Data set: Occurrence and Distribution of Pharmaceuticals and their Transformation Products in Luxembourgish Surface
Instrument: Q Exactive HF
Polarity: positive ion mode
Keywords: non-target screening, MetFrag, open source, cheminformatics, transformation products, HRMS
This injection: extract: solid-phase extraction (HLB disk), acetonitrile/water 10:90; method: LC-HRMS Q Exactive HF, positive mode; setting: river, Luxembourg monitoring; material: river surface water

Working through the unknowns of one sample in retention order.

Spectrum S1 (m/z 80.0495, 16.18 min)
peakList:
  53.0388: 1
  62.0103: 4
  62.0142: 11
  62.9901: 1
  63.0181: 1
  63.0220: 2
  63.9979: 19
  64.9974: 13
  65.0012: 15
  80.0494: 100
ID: Best ion formula, uncertain: C5H6N+.

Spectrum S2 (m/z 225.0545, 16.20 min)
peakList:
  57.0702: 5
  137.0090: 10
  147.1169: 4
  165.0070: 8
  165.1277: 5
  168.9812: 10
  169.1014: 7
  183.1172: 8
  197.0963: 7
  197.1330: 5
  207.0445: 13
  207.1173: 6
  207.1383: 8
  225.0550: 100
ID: The ion is C14H9O3+. May be an in-source fragment.

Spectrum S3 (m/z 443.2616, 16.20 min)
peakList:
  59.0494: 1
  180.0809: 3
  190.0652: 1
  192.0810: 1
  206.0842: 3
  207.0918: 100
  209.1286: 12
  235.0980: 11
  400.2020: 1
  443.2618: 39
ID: Not annotated.
